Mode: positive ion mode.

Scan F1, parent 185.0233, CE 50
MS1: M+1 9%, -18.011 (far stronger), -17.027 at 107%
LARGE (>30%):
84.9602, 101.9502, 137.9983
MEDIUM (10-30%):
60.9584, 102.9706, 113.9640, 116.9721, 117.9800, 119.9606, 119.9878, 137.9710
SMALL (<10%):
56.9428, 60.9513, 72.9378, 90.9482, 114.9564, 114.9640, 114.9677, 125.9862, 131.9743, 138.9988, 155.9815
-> Reads as inorganic or metal-containing ion. Estimated probability 0.80. Eluted at 8.8 min.

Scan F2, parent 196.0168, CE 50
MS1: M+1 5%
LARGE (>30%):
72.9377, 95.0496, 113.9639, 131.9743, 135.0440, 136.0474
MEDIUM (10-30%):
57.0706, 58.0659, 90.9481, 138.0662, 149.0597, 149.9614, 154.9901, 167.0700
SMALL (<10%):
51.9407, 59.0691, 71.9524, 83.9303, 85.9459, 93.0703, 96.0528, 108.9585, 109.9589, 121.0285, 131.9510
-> Reads as inorganic or metal-containing ion. A better scan would help confirm this. Estimated probability 0.78. Eluted at 8.8 min.

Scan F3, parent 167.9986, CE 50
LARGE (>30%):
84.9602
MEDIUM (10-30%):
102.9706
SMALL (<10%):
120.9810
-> Reads as inorganic or metal-containing ion. Estimated probability 0.80. The spectrum may be mixed. Eluted at 8.8 min.

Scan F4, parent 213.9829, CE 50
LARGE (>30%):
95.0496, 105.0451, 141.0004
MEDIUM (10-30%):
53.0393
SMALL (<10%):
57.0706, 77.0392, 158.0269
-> No formula scored well. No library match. The spectrum may be mixed. Eluted at 8.8 min.

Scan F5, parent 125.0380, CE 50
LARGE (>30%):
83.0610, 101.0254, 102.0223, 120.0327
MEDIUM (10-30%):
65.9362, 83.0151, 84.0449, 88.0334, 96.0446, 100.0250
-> No formula scored well. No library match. The spectrum may be mixed. Eluted at 8.8 min.

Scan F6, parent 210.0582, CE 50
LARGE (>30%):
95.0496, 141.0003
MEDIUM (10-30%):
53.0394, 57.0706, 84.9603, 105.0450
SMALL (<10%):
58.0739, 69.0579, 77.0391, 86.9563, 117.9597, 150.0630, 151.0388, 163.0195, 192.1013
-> Ion formula probably C10H12NO2S+. This spectrum alone may not be enough to confirm it. Estimated probability 0.68. The spectrum may be mixed. Eluted at 8.8 min.
Peak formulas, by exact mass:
  53.0394: C4H5+
  57.0706: C4H9+
  77.0391: C6H5+
  95.0496: C6H7O+
  141.0003: C6H5O2S+ loss of C4H7N

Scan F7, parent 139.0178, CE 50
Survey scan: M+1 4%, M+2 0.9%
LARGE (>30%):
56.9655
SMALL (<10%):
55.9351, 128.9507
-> Reads as calcium adduct ion (CaC4H7N2O+). Estimated probability 0.92. Eluted at 8.9 min.

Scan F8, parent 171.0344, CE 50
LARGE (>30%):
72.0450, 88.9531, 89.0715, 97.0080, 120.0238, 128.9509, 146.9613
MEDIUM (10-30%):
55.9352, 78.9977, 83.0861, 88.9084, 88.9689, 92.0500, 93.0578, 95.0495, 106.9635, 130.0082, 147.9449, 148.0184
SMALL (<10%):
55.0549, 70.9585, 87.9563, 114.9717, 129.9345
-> No formula scored well. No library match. The spectrum may be mixed. Eluted at 8.9 min.

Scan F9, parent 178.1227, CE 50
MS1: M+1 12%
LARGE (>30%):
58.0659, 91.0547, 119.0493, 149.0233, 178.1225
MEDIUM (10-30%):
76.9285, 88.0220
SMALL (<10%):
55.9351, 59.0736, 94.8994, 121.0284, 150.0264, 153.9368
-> C11H16NO+; most likely C11H16NO as [M]+. No structure assigned. Estimated probability 0.87. Eluted at 8.9 min.
Peak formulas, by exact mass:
  58.0659: C3H8N+
  91.0547: C7H7+ loss of C4H9NO
  119.0493: C8H7O+ loss of C3H9N
  178.1225: C11H16NO+ precursor
Ranked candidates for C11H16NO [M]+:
  30% (2-formylphenyl)methyl-trimethylazanium, C[N+](C)(C)Cc1ccccc1C=O
  25% (3-formylphenyl)methyl-trimethylazanium, C[N+](C)(C)Cc1cccc(C=O)c1
  9% trimethyl(phenacyl)azanium, C[N+](C)(C)CC(=O)c1ccccc1
  36% none of these

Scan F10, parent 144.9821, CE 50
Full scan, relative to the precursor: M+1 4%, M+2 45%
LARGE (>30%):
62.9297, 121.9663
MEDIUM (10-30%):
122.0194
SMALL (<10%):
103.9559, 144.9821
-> Reads as inorganic or metal-containing ion. Estimated probability 0.80. Eluted at 8.9 min.

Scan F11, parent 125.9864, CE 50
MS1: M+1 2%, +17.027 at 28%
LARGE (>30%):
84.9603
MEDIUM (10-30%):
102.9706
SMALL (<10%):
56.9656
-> Reads as calcium adduct ion (CaC3H4NO2+). Estimated probability 0.65. Eluted at 8.9 min.

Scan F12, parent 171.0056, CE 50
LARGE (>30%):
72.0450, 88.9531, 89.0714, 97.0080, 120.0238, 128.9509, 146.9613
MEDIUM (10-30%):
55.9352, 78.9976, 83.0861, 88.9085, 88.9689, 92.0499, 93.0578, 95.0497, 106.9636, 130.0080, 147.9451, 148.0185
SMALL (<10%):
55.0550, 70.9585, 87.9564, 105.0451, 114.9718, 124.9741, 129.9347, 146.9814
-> Ion formula probably C8H4NaO3+. Another ion of the same compound would help confirm this. Much of the strong signal is not assigned to this ion. The spectrum may be mixed. Eluted at 8.9 min.

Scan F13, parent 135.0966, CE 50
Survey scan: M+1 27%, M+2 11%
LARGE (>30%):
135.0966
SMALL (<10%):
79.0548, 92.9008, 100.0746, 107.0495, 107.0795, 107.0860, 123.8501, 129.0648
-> No formula scored well. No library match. Eluted at 9.0 min.

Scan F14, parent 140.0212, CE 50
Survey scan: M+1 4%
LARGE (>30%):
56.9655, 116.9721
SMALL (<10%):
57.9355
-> Reads as inorganic or metal-containing ion. Estimated probability 0.80. Eluted at 9.0 min.

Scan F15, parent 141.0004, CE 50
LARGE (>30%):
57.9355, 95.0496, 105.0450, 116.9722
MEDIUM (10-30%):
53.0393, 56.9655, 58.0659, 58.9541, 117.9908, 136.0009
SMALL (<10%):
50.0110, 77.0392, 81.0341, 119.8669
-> Composition C6H5O2S+; not identified further. Much of the strong signal is not assigned to this ion. The spectrum may be mixed. Eluted at 9.0 min.

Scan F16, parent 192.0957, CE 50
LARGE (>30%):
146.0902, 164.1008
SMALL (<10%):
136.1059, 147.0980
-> Precursor loses CO to 164.1008, CH2O2 to 146.0902. No formula scored well. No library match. Eluted at 9.0 min.

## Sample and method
MS platform: Thermo Q Exactive HF hybrid Orbitrap
Run type: pooled QC
Sample: material: Phytoplankton
Data set: Kīlauea lava fuels phytoplankton bloom in the North Pacific Ocean - study of particulate metabolites
